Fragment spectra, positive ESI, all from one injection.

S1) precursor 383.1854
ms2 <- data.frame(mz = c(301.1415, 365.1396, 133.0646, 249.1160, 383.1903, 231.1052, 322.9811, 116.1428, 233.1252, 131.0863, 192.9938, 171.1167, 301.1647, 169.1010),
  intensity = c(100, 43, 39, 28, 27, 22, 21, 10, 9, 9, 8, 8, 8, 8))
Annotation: Ion formula C23H27O5+; adduct and structure open. Another ion of the same compound would help confirm this. Observed at 1.1 min.

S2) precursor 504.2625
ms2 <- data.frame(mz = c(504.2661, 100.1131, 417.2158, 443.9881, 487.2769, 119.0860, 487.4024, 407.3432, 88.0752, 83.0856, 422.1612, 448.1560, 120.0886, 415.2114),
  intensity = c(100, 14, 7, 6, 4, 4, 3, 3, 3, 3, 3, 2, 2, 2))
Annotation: Low-mass fragments fit 119.0860 C9H11+, 100.1131 C6H14N+, 88.0752 C4H10NO+, 83.0856 C6H11+. Observed at 1.0 min.

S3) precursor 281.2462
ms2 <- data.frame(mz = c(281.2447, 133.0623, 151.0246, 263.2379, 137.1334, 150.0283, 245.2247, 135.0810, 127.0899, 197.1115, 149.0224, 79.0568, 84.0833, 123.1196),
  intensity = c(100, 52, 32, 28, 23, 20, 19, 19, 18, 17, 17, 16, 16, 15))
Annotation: Neutral losses: 2 H2O to 245.2247. Observed at 1.0 min.

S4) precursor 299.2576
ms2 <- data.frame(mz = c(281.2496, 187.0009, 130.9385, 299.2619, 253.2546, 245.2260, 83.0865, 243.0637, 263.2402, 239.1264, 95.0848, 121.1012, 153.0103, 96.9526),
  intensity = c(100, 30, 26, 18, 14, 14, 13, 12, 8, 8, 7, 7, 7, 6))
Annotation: Ion formula C18H35O3+; adduct and structure open. A better scan would help confirm this. Observed at 1.0 min.

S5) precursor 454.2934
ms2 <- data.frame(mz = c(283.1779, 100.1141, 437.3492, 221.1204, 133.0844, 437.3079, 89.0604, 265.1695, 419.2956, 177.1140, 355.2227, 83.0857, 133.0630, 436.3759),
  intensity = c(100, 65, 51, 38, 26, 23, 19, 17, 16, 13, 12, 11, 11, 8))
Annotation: Low-mass fragments fit 89.0604 C4H9O2+, 83.0857 C6H11+. Possible markers: 89.0604 (polyethylene glycol unit). Observed at 1.3 min.

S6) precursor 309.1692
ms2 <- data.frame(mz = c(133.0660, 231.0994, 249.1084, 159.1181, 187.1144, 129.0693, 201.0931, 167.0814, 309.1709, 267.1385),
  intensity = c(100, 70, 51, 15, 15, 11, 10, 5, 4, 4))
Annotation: Ion formula probably C17H25O5+. A better scan would help confirm this. Observed at 1.3 min.

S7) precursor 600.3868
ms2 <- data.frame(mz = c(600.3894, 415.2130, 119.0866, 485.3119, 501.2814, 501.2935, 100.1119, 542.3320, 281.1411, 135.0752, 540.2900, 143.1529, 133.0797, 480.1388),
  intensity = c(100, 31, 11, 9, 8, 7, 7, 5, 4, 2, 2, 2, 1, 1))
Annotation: Low-mass fragments fit 119.0866 C9H11+, 100.1119 C6H14N+. Observed at 1.0 min.

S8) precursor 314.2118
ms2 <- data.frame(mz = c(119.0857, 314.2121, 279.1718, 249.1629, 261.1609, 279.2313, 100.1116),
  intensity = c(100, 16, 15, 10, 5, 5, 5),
  label = c("C9H11+", "C20H28NO2+ (precursor)", NA, "C19H21+ (loss of CH7NO2)", NA, NA, "C6H14N+"))
Annotation: Ion formula probably C20H28NO2+. The call may need more than this one scan. (p = 0.59). Observed at 1.3 min.

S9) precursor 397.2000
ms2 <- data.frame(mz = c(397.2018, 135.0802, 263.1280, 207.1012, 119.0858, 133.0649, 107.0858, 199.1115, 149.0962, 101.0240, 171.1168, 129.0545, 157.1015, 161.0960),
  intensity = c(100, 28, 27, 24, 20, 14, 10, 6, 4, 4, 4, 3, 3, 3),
  label = c("C24H29O5+ (precursor)", "C9H11O+", "C15H19O4+", "C12H15O3+", "C9H11+", "C9H9O+", "C8H11+", "C14H15O+", "C10H13O+", "C4H5O3+", "C13H15+", "C6H9O3+", "C12H13+", "C11H13O+"))
Annotation: Ion formula probably C24H29O5+. (p = 0.58). Observed at 1.1 min.
Possible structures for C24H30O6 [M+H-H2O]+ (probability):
  Dimethyldibenzylidene sorbitol, Cc1ccc(C2OC3COC(c4ccc(C)c(C)c4)OC3C(C(O)CO)O2)cc1C 0.10
  Cc1cc(C)cc(C2OC3COC(c4cc(C)cc(C)c4)OC3C(C(O)CO)O2)c1 0.03
  none of these 0.87

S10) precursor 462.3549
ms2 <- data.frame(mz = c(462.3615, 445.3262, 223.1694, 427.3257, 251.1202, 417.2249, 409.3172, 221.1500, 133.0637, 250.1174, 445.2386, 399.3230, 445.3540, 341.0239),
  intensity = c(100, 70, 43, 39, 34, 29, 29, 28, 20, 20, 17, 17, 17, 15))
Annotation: Ion formula probably C28H48NO4+. A better scan would help confirm this. Observed at 1.2 min.

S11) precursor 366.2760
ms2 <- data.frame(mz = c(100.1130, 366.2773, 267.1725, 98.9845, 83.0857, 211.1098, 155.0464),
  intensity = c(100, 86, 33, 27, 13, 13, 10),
  label = c("C6H14N+", "C18H41NO4P+ (precursor)", "C12H28O4P+ (loss of C6H13N)", "H4O4P+", "C6H11+", "C8H20O4P+", "C4H12O4P+"))
Annotation: Ion formula probably C18H41NO4P+. Likely class: Organic phosphoric acids and derivatives. (p = 0.69). Observed at 1.0 min.

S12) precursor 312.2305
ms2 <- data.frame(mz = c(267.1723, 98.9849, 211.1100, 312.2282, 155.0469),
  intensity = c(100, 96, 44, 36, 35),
  label = c("C12H28O4P+ (loss of C2H7N)", "H4O4P+", "C8H20O4P+", "C14H35NO4P+ (precursor)", "C4H12O4P+"))
Annotation: C14H35NO4P+; most likely C14H31O4P as [M+NH4]+. No structure assigned. (p = 0.71). Observed at 1.1 min.
Possible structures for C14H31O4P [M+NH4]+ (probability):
  dibutyl hexyl phosphate, CCCCCCOP(=O)(OCCCC)OCCCC 0.11
  butyl ethyl octyl phosphate, CCCCCCCCOP(=O)(OCC)OCCCC 0.04
  none of these 0.85

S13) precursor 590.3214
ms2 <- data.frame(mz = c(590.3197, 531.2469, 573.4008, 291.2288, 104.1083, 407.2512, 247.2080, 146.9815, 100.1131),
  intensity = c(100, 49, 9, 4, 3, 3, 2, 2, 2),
  label = c("C30H50NNaO7P+ (precursor)", "C27H41NaO7P+ (loss of C3H9N)", NA, "C17H32NaO2+", NA, NA, NA, "C2H5NaO4P+", "C6H14N+"))
Annotation: Probably LPC 22:6, C30H50NO7P, as [M+Na]+. (p = 0.73). Observed at 1.3 min.

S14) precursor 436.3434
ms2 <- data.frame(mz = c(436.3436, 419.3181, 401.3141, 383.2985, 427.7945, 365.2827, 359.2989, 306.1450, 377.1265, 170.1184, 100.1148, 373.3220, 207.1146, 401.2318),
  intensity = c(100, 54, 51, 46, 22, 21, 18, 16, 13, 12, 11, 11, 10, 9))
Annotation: Ion formula probably C26H46NO4+. Observed at 1.1 min.

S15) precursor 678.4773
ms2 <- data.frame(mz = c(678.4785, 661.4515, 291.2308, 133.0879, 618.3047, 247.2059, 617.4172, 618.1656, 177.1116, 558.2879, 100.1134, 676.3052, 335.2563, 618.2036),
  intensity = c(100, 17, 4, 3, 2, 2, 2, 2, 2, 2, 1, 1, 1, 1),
  label = c("C35H68NO11+ (precursor)", "C35H65O11+ (loss of NH3)", "C19H31O2+", NA, NA, "C17H27O+", "C32H59NO10+•", NA, "C8H17O4+", NA, NA, NA, "C21H35O3+", NA))
Annotation: Tentatively CCCCCCCCCc1ccc(OCCOCCOCCOCCOCCOCCOCCOCCOCCOCCO)cc1 or a related isomer (C35H64O11, [M+NH4]+). (p = 0.52). Observed at 1.3 min.
Possible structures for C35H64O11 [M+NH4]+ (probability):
  CCCCCCCCCc1ccc(OCCOCCOCCOCCOCCOCCOCCOCCOCCOCCO)cc1 0.39
  CCCCCCC(C)(C)c1ccc(OCCOCCOCCOCCOCCOCCOCCOCCOCCOCCO)cc1 0.07
  CC(C)CCCCCCc1ccc(OCCOCCOCCOCCOCCOCCOCCOCCOCCOCCO)cc1 0.06
  CC(C)C(C)CC(C)(C)c1ccc(OCCOCCOCCOCCOCCOCCOCCOCCOCCOCCO)cc1 0.05
  CCC(C)CCC(CC)c1ccc(OCCOCCOCCOCCOCCOCCOCCOCCOCCOCCO)cc1 0.05
  none of these 0.38

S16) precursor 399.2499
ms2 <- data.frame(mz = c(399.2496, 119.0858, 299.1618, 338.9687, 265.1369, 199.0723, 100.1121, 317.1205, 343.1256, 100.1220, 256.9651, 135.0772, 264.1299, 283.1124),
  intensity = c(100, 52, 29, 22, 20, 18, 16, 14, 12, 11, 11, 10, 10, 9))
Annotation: [M+H]+ of C18H39O7P; best candidate, uncertain: Tri(butoxyethyl)phosphate, CCCCOCCOP(=O)(OCCOCCCC)OCCOCCCC. Observed at 1.1 min.

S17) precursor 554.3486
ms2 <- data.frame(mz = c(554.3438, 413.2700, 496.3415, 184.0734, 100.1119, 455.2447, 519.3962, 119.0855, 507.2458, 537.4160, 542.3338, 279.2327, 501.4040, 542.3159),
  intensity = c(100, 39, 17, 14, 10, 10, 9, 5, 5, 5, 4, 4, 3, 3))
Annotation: Low-mass fragments fit 119.0855 C9H11+, 100.1119 C6H14N+. Tentative formulas, best first: C33H48NO6+ (54% of fragment height). Observed at 1.3 min.

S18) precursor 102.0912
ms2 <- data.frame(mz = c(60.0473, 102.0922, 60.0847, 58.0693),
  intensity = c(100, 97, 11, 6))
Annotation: Ion formula probably C5H12NO+. Observed at 1.1 min.

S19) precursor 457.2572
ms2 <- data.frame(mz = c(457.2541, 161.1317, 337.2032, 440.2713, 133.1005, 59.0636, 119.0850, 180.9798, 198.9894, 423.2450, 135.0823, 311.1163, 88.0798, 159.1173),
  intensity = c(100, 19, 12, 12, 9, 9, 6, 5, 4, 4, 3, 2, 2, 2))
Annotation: Low-mass fragments fit 159.1173 C12H15+, 133.1005 C10H13+, 119.0850 C9H11+. Observed at 1.0 min.

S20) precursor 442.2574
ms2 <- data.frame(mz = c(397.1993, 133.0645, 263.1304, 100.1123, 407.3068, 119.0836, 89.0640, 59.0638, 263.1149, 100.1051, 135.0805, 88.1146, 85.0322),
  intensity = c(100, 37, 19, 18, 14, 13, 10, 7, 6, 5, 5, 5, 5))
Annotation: Neutral losses: C2H7N to 397.1993. Low-mass fragments fit 100.1123 C6H14N+. Observed at 1.3 min.

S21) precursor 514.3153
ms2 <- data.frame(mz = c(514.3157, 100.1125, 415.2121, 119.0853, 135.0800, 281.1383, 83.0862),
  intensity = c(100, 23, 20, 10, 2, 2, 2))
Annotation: Low-mass fragments fit 119.0853 C9H11+, 100.1125 C6H14N+, 83.0862 C6H11+. Tentative formulas, best first: C30H44NO6+ (91% of fragment height). Observed at 1.0 min.

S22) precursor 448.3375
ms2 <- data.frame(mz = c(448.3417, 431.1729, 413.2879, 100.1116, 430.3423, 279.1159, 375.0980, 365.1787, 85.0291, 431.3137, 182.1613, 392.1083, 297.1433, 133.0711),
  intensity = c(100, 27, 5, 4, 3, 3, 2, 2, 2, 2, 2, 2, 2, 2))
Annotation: Low-mass fragments fit 100.1116 C6H14N+, 85.0291 C4H5O2+. Observed at 1.2 min.

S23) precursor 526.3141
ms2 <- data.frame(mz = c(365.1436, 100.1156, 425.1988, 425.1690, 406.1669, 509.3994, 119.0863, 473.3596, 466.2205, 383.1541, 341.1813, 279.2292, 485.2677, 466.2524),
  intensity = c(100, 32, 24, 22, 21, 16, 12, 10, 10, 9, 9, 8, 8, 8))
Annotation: Low-mass fragments fit 119.0863 C9H11+. Observed at 1.0 min.

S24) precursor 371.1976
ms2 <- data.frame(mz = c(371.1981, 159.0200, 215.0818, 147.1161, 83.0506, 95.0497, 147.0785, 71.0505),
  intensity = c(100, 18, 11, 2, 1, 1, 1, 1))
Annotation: Likely metal adduct ion. (p = 0.51). Observed at 1.3 min.

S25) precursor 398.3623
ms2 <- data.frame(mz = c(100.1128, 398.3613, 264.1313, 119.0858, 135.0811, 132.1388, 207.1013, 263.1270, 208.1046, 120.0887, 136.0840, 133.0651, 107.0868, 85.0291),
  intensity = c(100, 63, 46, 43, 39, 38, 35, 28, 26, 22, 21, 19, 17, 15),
  label = c("C6H14N+", "C24H48NO3+ (precursor)", NA, "C9H11+", "C9H11O+", "C7H18NO+", NA, NA, NA, NA, NA, "C9H9O+", NA, "C4H5O2+"))
Annotation: Ion formula C24H48NO3+; adduct and structure open. A better scan would help confirm this. (p = 0.93). Observed at 1.1 min.

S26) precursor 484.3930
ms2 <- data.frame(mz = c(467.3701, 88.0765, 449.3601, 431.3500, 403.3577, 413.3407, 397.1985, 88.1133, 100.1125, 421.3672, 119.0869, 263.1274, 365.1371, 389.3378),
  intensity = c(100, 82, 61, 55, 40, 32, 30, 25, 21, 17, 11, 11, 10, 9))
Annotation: Low-mass fragments fit 100.1125 C6H14N+, 88.0765 C4H10NO+. Observed at 1.2 min.

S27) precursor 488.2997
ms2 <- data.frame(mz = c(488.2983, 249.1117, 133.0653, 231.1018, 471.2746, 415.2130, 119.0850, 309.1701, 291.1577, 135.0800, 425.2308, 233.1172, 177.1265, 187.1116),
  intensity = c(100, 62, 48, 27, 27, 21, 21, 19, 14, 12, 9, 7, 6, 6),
  label = c("C28H42NO6+ (precursor)", "C14H17O4+", "C9H9O+", "C14H15O3+", "C28H39O6+ (loss of NH3)", "C24H31O6+ (loss of C4H11N)", "C9H11+", "C17H25O5+", "C17H23O4+", "C9H11O+", "C26H33O5+ (loss of C2H9NO)", "C14H17O3+", "C12H17O+", "C13H15O+"))
Annotation: Ion formula probably C28H42NO6+. (p = 0.89). Observed at 1.2 min.

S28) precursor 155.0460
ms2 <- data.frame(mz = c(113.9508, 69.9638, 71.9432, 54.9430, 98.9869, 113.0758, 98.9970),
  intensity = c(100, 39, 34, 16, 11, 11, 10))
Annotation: Likely inorganic or metal-containing ion. (p = 0.80). Observed at 1.0 min.

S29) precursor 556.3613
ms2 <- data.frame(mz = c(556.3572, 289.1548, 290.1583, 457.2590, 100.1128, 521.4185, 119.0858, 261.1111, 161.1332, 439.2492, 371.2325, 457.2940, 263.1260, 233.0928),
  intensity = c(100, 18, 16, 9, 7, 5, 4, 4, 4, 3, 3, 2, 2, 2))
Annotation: Low-mass fragments fit 161.1332 C12H17+, 119.0858 C9H11+, 100.1128 C6H14N+. Observed at 1.1 min.

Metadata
Source: Homo sapiens
Study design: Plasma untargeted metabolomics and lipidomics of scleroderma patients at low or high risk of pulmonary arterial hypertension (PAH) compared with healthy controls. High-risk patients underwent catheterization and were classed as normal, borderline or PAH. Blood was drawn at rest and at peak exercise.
Clinical group: healthy control
Treatment: peak exercise
Material: plasma
Method: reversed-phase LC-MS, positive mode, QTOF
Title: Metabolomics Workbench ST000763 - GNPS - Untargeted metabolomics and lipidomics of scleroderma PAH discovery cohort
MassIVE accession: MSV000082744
